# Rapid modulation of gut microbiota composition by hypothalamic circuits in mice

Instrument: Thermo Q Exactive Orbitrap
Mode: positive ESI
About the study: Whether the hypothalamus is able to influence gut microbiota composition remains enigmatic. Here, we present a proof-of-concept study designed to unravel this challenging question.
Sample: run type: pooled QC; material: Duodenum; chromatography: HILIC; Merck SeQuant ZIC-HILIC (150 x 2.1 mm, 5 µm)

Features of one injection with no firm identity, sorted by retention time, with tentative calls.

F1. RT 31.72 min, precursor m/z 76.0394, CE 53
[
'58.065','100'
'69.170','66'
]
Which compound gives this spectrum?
Ion formula probably C2H6NO2+. This scan alone may not settle the call. Some main peaks are unassigned, so the spectrum may be mixed.

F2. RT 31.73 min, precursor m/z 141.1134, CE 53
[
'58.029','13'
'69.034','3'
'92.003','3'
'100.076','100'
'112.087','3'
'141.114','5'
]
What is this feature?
Ion formula probably C6H13N4+.

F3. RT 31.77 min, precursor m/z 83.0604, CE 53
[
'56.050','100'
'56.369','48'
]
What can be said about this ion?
Likely formula C4H6N2 ([M+H]+, ion C4H7N2+). This scan alone may not settle the call. Estimated probability 0.74.
Candidates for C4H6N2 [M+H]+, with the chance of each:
Fomepizole, Cc1cn[nH]c1 (0.33)
1-Methylimidazole, Cn1ccnc1 (0.07)
something else (0.60)
Fragment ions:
56.050 = C3H6N+ (loss of HCN)

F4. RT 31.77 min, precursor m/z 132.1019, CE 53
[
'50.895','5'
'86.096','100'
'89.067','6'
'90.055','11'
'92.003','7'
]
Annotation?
Likely formula C6H13NO2 ([M+H]+, ion C6H14NO2+). Estimated probability 0.78.
Candidates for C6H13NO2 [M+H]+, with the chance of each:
Isoleucine, CCC(C)C(N)C(=O)O (0.27)
Leucine, CC(C)CC(N)C(=O)O (0.04)
something else (0.69)
Fragment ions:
90.055 = C3H8NO2+ (loss of C3H6)
86.096 = C5H12N+ (loss of CH2O2)

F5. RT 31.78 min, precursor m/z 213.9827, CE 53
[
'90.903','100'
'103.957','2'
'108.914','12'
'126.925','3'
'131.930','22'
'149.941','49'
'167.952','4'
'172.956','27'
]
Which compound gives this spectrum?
Likely inorganic or metal-containing ion. Estimated probability 0.80.

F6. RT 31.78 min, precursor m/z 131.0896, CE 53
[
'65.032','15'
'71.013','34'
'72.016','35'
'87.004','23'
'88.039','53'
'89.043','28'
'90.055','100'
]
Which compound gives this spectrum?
Likely formula C6H11NO2 ([M+H]+, ion C6H12NO2+). The selected precursor is its M+1 isotope peak. Estimated probability 0.89.

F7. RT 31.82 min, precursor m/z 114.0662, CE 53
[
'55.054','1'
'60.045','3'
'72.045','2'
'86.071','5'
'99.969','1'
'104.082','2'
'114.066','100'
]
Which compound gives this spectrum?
Tentatively Creatinine, CN1CC(=O)NC1=N (C4H7N3O, [M+H]+). Estimated probability 0.67.
Candidates, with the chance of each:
Creatinine, CN1CC(=O)NC1=N as [M+H]+ (0.67)
Creatine, CN(CC(=O)O)C(=N)N as [M+H-H2O]+ (0.05)
something else (0.28)
Fragment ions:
114.066 = precursor
86.071 = C3H8N3+ (loss of CO)
72.045 = C3H6NO+ (loss of CH2N2)
60.045 = C2H6NO+ (loss of C2H2N2)

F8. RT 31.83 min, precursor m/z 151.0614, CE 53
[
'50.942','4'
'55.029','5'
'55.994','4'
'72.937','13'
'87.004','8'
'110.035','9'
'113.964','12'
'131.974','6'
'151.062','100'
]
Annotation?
Ion formula C6H7N4O+; adduct and structure open. This scan alone may not settle the call.

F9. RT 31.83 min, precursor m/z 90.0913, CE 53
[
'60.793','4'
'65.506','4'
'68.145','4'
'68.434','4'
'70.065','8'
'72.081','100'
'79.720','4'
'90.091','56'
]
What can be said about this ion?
[M+H]+ of C4H11NO, probably Dimethylethanolamine, CN(C)CCO. Likely class: Organonitrogen compounds. Estimated probability 0.77. The spectrum may be mixed.
Candidates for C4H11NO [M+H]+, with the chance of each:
Dimethylethanolamine, CN(C)CCO (0.77)
something else (0.23)
Fragment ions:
90.091 = precursor
72.081 = C4H10N+ (loss of H2O)

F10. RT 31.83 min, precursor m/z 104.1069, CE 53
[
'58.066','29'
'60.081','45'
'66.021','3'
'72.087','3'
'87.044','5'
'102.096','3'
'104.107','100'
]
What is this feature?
Tentatively Choline, C[N+](C)(C)CCO or a related isomer (C5H14NO, [M]+). Estimated probability 0.61.
Candidates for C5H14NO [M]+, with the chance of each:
Choline, C[N+](C)(C)CCO (0.46)
something else (0.54)
Fragment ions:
104.107 = precursor
60.081 = C3H10N+ (loss of C2H4O)
58.066 = C3H8N+ (loss of C2H6O)

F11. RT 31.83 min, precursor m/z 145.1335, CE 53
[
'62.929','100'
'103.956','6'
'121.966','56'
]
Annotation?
Ion formula C7H17N2O+; adduct and structure open. Another ion of the same compound would help confirm this. Some main peaks are unassigned, so the spectrum may be mixed. The spectrum may be mixed.

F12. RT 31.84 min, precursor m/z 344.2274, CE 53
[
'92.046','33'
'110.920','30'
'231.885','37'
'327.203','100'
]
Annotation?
Ion formula C14H34NO8+; adduct and structure open. This scan alone may not settle the call.

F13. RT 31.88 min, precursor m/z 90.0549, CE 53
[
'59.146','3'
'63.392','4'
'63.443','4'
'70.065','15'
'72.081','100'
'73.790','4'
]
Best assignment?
Ion formula C3H8NO2+; adduct and structure open. Some main peaks are unassigned, so the spectrum may be mixed.

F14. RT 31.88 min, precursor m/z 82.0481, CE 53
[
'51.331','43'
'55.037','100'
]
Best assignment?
Ion formula C4H5N2+; adduct and structure open. The selected precursor is its M+1 isotope peak.

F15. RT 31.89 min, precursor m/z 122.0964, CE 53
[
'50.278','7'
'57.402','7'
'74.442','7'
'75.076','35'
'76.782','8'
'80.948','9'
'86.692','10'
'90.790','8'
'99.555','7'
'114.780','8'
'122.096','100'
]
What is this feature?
Ion formula C8H12N+; adduct and structure open. This scan alone may not settle the call. The spectrum may be mixed.

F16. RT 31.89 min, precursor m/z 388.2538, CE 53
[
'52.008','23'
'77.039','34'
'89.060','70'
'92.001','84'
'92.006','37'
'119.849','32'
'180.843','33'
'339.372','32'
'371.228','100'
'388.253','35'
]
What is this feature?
Ion formula probably C16H38NO9+. This scan alone may not settle the call. Some main peaks are unassigned, so the spectrum may be mixed.

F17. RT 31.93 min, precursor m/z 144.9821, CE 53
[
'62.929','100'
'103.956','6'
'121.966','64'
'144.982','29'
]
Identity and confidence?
Likely inorganic or metal-containing ion. Estimated probability 0.80.

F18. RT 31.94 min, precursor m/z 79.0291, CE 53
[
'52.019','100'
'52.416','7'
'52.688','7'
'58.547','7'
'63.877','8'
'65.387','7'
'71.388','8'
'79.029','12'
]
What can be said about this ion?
Likely formula C4H2N2 ([M+H]+, ion C4H3N2+). This scan alone may not settle the call. Estimated probability 0.81.
Fragment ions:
79.029 = precursor
52.019 = C3H2N+ (loss of HCN)

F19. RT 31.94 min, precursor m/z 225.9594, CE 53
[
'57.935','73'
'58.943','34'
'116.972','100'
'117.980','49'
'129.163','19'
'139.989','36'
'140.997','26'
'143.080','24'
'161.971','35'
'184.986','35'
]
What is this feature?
Likely inorganic or metal-containing ion. Estimated probability 0.80.

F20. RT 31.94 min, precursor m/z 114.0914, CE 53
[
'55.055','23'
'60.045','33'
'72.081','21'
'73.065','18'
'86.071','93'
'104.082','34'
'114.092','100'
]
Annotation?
Likely formula C6H11NO ([M+H]+, ion C6H12NO+). The spectrum may be mixed.

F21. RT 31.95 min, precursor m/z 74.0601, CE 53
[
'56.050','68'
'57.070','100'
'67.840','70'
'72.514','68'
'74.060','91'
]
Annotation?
Ion formula C3H8NO+; adduct and structure open. This scan alone may not settle the call. The spectrum may be mixed.

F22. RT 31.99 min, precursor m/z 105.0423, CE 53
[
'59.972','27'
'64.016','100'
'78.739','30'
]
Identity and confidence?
Ion formula probably C4H6N2Na+. This scan alone may not settle the call. Estimated probability 0.75.
Fragment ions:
64.016 = C2H3NNa+ (loss of C2H3N)

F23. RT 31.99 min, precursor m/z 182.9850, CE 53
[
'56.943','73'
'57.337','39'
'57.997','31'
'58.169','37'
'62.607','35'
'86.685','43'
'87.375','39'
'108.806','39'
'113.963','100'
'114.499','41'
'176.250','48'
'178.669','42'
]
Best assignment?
Likely inorganic or metal-containing ion. This scan alone may not settle the call. Estimated probability 0.78.

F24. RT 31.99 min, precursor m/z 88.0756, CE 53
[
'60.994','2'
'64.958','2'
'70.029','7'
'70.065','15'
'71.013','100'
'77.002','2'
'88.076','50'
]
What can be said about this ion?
Ion formula C4H10NO+; adduct and structure open. This scan alone may not settle the call. Some main peaks are unassigned, so the spectrum may be mixed. The spectrum may be mixed.

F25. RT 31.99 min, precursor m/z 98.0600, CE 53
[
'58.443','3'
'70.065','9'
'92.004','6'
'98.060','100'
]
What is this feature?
Ion formula probably C5H8NO+. This scan alone may not settle the call.

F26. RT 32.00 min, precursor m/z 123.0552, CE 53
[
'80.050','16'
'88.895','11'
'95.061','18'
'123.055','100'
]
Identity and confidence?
Likely formula C6H6N2O ([M+H]+, ion C6H7N2O+). Estimated probability 0.71.
Candidates, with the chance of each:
Isonicotinamide, NC(=O)c1ccncc1 as [M+H]+ (0.27)
gaboxadol, Oc1noc2c1CCNC2 as [M+H-H2O]+ (0.04)
something else (0.69)
Fragment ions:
123.055 = precursor
95.061 = C5H7N2+ (loss of CO)
80.050 = C5H6N+ (loss of HNCO)

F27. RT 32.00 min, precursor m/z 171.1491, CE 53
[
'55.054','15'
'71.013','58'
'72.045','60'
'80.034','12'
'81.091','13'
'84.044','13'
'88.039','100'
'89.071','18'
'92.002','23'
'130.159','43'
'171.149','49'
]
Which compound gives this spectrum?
Ion formula C9H19N2O+; adduct and structure open. This scan alone may not settle the call. Some main peaks are unassigned, so the spectrum may be mixed.

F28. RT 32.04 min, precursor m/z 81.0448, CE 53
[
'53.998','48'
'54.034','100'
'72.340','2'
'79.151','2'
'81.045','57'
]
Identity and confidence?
Likely formula C4H4N2 ([M+H]+, ion C4H5N2+). Estimated probability 0.88.
Candidates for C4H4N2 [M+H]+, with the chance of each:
Pyrimidine, c1cncnc1 (0.29)
Pyridazine, c1ccnnc1 (0.07)
Pyrazine, c1cnccn1 (0.07)
something else (0.57)
Fragment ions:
81.045 = precursor
54.034 = C3H4N+ (loss of HCN)

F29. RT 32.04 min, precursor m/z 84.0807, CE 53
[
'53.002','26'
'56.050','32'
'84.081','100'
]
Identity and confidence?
Ion formula C5H10N+; adduct and structure open. This scan alone may not settle the call. Estimated probability 0.98. The spectrum may be mixed.
Candidates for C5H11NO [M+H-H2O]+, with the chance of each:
Isovaleramide, CC(C)CC(N)=O (0.18)
N-Butylformamide, CCCCNC=O (0.04)
something else (0.78)
Fragment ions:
84.081 = precursor
56.050 = C3H6N+ (loss of C2H4)
